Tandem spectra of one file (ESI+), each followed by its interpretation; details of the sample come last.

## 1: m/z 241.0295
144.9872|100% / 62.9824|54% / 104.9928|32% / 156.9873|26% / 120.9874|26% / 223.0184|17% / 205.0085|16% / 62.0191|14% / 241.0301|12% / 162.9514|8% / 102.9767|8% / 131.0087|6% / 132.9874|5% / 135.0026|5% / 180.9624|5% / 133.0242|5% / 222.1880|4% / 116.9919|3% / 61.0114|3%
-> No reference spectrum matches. No confident formula. Precursor loses H2O to 223.0184, 2 H2O to 205.0085. RT 67 s.

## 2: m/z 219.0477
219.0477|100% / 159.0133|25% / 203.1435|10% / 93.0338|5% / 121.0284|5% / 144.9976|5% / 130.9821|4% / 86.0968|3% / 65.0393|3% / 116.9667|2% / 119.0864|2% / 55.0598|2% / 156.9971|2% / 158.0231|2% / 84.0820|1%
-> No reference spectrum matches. No confident formula. Fragments with one fitting formula: 93.0338 C6H5O+, 65.0393 C5H5+. RT 68 s.

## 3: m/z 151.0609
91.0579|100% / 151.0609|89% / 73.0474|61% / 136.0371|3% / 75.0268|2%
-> Ion formula probably C6H15S2+. (p = 0.65). RT 66 s.
Structure candidates for C6H15S2 [M]+, most likely first: CC[S+](CC)CCS (in silico) (0.20) | other (0.80)
Peaks: m/z 91.0579 C4H11S+ (C2H4S lost) | m/z 151.0609 C6H15S2+ precursor

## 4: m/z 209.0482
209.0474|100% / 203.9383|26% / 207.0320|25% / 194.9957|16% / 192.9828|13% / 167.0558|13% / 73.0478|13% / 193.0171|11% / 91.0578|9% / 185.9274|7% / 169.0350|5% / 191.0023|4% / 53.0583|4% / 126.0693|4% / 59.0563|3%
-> Likely siloxane background ion. This scan alone may not settle the call. (p = 0.93). RT 75 s.

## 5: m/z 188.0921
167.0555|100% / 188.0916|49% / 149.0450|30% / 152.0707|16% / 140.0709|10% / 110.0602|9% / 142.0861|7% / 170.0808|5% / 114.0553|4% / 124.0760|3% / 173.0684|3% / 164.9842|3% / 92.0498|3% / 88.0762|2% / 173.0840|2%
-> Likely siloxane background ion. (p = 0.95). RT 75 s.

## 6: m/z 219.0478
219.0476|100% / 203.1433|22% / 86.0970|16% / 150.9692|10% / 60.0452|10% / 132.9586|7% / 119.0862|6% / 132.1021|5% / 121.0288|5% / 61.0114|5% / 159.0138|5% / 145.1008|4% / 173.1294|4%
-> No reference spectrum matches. No confident formula. Fragments with one fitting formula: 60.0452 C2H6NO+. RT 73 s.

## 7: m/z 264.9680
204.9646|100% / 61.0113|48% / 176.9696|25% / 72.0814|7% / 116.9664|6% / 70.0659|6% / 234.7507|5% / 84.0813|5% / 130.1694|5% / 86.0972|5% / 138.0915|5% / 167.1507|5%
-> Likely inorganic or metal-containing ion. (p = 0.80). RT 70 s.

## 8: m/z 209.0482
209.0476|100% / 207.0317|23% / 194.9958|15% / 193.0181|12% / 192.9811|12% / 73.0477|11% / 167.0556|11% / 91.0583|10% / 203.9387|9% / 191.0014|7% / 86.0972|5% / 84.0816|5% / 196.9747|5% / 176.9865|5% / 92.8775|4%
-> Likely siloxane background ion. (p = 0.95). RT 70 s.

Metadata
Species named by the depositors: Cyanobacteria
Mass spectrometer: Q Exactive HF
Extract: 80% methanol
Setting: shaking flask culture
Material: cell pellet
Project: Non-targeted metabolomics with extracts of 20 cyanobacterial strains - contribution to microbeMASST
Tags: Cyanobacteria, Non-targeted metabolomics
